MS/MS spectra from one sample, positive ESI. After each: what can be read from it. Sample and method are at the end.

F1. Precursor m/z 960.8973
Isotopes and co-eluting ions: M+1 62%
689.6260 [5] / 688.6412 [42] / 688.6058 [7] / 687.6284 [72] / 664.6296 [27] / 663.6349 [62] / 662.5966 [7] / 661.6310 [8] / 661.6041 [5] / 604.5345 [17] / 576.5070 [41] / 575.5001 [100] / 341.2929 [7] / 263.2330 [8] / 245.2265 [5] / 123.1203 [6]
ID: The ion is C61H118NO6+. Likely class: Glycerolipids. A better scan would help confirm this. Estimated probability 0.98. RT 648 s. Collision energy 20.
Fragment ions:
245.2265 C18H29+
575.5001 C37H67O4+
687.6284 C45H83O4+
688.6412 C41H86NO6+

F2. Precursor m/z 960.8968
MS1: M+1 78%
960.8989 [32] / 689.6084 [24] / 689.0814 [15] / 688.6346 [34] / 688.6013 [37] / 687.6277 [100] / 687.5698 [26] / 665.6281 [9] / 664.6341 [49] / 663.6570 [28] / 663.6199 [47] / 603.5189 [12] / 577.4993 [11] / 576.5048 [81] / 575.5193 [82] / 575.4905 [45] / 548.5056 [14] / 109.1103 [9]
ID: Tentative composition C61H118NO6+. Estimated probability 0.76. RT 650 s. Collision energy 20.
Fragment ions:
548.5056 C35H66NO3+
575.4905 C36H65NO4+•
603.5189 C38H69NO4+•
687.6277 C45H83O4+
688.6013 C44H80O5+•
688.6346 C45H84O4+•
689.6084 C44H81O5+
960.8989 C61H118NO6+ (precursor)

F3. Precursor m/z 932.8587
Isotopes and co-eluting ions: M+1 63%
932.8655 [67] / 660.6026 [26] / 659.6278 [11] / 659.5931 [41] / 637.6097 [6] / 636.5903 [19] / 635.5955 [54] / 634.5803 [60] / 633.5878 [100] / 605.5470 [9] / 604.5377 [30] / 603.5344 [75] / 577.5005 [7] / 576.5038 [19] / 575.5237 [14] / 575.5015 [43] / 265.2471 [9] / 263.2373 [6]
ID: The ion is C59H114NO6+. Likely class: Glycerolipids. Estimated probability 1.00. RT 614 s. Collision energy 20.
Fragment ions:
263.2373 C18H31O+
575.5015 C37H67O4+
575.5237 C34H71O6+
603.5344 C39H71O4+
605.5470 C39H73O4+
634.5803 C40H76NO4+
635.5955 C41H79O4+
636.5903 C40H78NO4+
637.6097 C41H81O4+
659.5931 C43H79O4+
660.6026 C43H80O4+•
932.8655 C59H114NO6+ (precursor)

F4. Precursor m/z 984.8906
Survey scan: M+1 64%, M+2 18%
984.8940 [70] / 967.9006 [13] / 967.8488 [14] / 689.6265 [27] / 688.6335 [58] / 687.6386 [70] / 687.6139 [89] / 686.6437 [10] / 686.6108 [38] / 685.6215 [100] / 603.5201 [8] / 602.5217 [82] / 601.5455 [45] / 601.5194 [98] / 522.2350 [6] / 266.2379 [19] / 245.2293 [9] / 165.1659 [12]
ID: The ion is C63H118NO6+. Likely class: Glycerolipids. A better scan would help confirm this. Estimated probability 0.93. RT 622 s. Collision energy 20.
Fragment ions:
601.5194 C39H69O4+
601.5455 C39H71NO3+•
686.6108 C44H80NO4+
686.6437 C45H84NO3+
687.6139 C44H81NO4+•
688.6335 C45H84O4+•
984.8940 C63H118NO6+ (precursor)

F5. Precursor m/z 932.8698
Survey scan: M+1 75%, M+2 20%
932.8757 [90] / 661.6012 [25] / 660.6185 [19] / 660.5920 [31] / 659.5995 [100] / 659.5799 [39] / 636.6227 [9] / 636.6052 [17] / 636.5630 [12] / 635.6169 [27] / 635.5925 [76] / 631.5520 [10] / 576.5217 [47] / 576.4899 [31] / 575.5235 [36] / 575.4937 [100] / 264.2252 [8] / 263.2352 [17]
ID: No formula scored well. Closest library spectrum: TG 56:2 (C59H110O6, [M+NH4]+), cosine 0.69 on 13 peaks; too weak to name it. RT 620 s. Collision energy 20.

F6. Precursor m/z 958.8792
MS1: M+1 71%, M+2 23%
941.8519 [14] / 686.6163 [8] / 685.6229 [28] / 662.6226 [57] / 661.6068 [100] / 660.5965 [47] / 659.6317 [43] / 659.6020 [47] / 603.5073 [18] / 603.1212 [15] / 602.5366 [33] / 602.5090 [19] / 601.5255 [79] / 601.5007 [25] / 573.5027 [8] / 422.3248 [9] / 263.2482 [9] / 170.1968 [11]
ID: The ion is C61H116NO6+. Likely class: Glycerolipids. Estimated probability 0.97. RT 623 s. Collision energy 20.
Fragment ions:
422.3248 C25H44NO4+
602.5366 C35H72NO6+
659.6020 C43H79O4+
659.6317 C44H83O3+
660.5965 C42H78NO4+
941.8519 C61H113O6+

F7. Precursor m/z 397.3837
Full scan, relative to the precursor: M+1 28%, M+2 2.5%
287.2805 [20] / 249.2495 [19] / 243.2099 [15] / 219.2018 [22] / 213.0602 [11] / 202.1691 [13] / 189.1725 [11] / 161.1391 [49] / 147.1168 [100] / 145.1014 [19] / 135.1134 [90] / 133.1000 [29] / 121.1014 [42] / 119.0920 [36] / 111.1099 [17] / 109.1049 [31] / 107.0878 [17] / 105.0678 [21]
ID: The ion is C29H49+. Possibly formed in the source. Some main peaks are unassigned, so the spectrum may be mixed. RT 613 s. Collision energy 20.

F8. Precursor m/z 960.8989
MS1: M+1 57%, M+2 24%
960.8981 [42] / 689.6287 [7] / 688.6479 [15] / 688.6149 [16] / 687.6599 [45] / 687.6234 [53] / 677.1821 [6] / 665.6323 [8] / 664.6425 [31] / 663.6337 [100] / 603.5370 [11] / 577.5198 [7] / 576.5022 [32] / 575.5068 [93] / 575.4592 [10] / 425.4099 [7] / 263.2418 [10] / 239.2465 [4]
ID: Tentative composition C61H118NO6+. A better scan would help confirm this. RT 648 s. Collision energy 20.

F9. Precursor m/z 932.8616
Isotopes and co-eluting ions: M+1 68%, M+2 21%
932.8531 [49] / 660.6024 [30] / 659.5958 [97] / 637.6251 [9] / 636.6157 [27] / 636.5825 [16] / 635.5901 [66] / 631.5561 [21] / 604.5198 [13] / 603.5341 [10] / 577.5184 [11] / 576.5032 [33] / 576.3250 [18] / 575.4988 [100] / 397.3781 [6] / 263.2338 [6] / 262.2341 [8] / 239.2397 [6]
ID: The ion is C59H114NO6+. A better scan would help confirm this. RT 619 s. Collision energy 20.

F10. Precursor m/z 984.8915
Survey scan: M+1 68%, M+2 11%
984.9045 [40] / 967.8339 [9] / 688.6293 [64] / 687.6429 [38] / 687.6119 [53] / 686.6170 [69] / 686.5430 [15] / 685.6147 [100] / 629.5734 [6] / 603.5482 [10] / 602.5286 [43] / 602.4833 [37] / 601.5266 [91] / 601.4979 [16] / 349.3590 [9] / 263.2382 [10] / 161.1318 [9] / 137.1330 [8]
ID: The ion is C63H118NO6+. A better scan would help confirm this. Estimated probability 0.93. RT 618 s. Collision energy 20.
Fragment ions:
137.1330 C10H17+
161.1318 C12H17+
263.2382 C18H31O+
629.5734 C38H77O6+
685.6147 C45H81O4+
686.6170 C45H82O4+•
687.6119 C44H81NO4+•
984.9045 C63H118NO6+ (precursor)

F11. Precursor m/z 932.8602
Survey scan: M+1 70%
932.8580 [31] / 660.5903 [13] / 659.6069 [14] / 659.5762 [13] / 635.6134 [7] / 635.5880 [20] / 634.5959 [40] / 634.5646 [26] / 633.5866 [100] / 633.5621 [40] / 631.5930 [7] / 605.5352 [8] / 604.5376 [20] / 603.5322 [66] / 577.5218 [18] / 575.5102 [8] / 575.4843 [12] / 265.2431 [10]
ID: The ion is C59H114NO6+. A better scan would help confirm this. RT 613 s. Collision energy 20.

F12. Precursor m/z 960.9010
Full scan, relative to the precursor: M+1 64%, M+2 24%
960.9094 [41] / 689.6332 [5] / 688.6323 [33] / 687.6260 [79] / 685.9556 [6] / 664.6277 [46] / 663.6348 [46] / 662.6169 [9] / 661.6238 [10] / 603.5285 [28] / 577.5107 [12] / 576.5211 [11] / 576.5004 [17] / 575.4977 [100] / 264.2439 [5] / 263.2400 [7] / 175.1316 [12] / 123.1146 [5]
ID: The ion is C61H118NO6+. A better scan would help confirm this. RT 646 s. Collision energy 20.

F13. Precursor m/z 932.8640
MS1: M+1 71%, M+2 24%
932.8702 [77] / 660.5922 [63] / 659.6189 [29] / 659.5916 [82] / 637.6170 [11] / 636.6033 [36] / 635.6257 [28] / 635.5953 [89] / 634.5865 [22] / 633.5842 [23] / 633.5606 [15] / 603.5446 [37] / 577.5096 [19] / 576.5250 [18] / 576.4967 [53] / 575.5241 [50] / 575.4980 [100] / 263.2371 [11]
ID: The ion is C59H114NO6+. Likely class: Glycerolipids. Estimated probability 1.00. RT 616 s. Collision energy 20.
Fragment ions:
263.2371 C18H31O+
575.5241 C34H71O6+
576.4967 C36H66NO4+
577.5096 C36H67NO4+•
633.5842 C41H77O4+
635.5953 C41H79O4+
637.6170 C41H81O4+
659.6189 C40H83O6+
660.5922 C42H78NO4+
932.8702 C59H114NO6+ (precursor)

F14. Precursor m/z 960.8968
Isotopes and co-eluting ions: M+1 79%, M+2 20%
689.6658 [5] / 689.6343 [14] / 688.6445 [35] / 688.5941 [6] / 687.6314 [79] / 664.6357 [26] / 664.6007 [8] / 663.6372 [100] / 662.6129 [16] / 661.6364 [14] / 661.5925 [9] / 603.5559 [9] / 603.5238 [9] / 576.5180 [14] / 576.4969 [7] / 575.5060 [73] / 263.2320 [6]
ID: The ion is C61H118NO6+. Likely class: Glycerolipids. A better scan would help confirm this. Estimated probability 0.95. RT 645 s. Collision energy 20.
Fragment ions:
575.5060 C37H67O4+
576.4969 C36H66NO4+
576.5180 C33H70NO6+
603.5559 C36H75O6+
662.6129 C42H80NO4+
687.6314 C45H83O4+
688.6445 C41H86NO6+
689.6343 C44H83NO4+•

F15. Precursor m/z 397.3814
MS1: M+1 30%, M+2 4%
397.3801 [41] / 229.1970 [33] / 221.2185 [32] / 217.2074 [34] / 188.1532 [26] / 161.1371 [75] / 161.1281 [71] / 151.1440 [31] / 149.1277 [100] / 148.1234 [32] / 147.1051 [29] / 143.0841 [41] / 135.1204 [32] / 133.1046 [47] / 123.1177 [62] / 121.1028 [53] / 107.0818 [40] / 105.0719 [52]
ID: Tentative composition C29H49+. Possibly formed in the source. Some main peaks are unassigned, so the spectrum may be mixed. RT 611 s. Collision energy 20.

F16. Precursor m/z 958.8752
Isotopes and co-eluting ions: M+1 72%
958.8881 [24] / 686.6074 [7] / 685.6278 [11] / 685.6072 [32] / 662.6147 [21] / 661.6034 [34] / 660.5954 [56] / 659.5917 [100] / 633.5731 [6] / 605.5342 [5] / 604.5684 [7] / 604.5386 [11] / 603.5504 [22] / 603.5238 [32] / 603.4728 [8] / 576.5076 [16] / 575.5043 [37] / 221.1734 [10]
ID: The ion is C61H116NO6+. Likely class: Glycerolipids. A better scan would help confirm this. Estimated probability 0.96. RT 613 s. Collision energy 20.
Fragment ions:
221.1734 C11H25O4+
575.5043 C37H67O4+
603.5238 C38H69NO4+•
604.5386 C39H72O4+•
604.5684 C39H74NO3+
660.5954 C42H78NO4+
661.6034 C42H79NO4+•
686.6074 C44H80NO4+
958.8881 C61H116NO6+ (precursor)

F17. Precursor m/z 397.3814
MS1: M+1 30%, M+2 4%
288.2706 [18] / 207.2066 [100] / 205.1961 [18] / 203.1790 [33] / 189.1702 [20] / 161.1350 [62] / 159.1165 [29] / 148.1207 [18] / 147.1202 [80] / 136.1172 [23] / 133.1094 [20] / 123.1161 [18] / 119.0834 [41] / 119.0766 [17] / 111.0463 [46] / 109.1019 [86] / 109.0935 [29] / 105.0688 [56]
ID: Tentative composition C29H49+. Possibly formed in the source. Some main peaks are unassigned, so the spectrum may be mixed. RT 612 s. Collision energy 20.

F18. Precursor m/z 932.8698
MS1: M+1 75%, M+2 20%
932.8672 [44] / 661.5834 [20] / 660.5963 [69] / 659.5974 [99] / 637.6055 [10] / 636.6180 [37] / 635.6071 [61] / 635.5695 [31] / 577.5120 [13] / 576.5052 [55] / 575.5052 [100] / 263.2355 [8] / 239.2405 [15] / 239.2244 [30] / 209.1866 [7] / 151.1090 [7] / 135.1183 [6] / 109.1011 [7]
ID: The ion is C59H114NO6+. Likely class: Glycerolipids. A better scan would help confirm this. Estimated probability 0.96. RT 620 s. Collision energy 20.
Fragment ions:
109.1011 C8H13+
263.2355 C18H31O+
575.5052 C37H67O4+
659.5974 C43H79O4+
660.5963 C42H78NO4+
932.8672 C59H114NO6+ (precursor)

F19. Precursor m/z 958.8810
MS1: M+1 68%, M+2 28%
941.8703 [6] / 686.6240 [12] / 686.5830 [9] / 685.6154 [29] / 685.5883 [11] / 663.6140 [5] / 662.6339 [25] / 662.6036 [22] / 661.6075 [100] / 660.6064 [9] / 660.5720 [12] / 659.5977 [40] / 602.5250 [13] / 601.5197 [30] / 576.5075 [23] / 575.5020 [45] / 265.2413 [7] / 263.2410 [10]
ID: The ion is C61H116NO6+. Likely class: Glycerolipids. Estimated probability 1.00. RT 619 s. Collision energy 20.
Fragment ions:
575.5020 C37H67O4+
576.5075 C37H68O4+•
601.5197 C39H69O4+
659.5977 C43H79O4+
660.5720 C42H76O5+•
662.6036 C42H80NO4+
685.6154 C45H81O4+
686.6240 C45H82O4+•

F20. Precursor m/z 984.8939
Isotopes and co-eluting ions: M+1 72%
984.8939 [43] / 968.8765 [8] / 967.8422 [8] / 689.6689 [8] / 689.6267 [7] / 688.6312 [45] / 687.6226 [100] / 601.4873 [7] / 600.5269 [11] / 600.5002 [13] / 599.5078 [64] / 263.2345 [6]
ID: The ion is C63H118NO6+. A better scan would help confirm this. RT 629 s. Collision energy 20.

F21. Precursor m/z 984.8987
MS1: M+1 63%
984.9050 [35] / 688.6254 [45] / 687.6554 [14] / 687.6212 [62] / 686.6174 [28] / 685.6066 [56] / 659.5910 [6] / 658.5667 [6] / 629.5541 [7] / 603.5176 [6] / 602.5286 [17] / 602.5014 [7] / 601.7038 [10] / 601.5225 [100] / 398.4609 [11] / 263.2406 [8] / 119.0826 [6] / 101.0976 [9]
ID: The ion is C63H118NO6+. A better scan would help confirm this. Estimated probability 0.95. RT 620 s. Collision energy 20.
Fragment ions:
601.5225 C39H69O4+
629.5541 C41H73O4+
686.6174 C45H82O4+•
687.6554 C45H85NO3+•
688.6254 C44H82NO4+
984.9050 C63H118NO6+ (precursor)

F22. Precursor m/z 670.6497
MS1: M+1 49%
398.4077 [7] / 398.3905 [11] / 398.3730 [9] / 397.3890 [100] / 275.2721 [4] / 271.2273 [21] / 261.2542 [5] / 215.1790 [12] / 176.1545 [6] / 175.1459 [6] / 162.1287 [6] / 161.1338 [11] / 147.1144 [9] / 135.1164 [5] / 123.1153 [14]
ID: The ion is C45H84NO2+. Likely class: Steroids and steroid derivatives. A better scan would help confirm this. Estimated probability 0.95. RT 611 s. Collision energy 20.
Fragment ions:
135.1164 C10H15+
162.1287 C11H16N+
215.1790 C16H23+
275.2721 C20H35+

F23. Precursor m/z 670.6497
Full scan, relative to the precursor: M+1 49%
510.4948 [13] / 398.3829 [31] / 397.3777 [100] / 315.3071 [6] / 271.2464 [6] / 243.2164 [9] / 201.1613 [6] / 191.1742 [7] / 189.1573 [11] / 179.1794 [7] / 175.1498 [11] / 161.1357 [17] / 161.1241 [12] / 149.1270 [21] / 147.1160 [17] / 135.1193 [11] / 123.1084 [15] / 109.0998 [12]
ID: The ion is C45H84NO2+. Some main peaks are unassigned, so the spectrum may be mixed. RT 612 s. Collision energy 20.

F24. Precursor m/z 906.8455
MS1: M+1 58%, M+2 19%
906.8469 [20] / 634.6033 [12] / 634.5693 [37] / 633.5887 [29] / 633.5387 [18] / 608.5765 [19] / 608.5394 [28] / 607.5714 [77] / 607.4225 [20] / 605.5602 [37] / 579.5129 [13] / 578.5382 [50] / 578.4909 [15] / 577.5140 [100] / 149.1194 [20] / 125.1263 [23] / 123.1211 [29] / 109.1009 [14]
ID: The ion is C57H112NO6+. RT 612 s. Collision energy 20.

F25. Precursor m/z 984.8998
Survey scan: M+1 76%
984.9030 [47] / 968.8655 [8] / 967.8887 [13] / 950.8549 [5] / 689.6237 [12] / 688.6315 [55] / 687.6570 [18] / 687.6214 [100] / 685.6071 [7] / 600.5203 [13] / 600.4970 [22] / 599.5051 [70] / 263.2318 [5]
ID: The ion is C63H118NO6+. RT 631 s. Collision energy 20.

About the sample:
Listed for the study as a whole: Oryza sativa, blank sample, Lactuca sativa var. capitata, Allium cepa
Acquired on: Waters Xevo G2 Q-Tof
Run details: organism: Triticum aestivum; cultivar: Norin 61; tissue: Endosperm
Dataset: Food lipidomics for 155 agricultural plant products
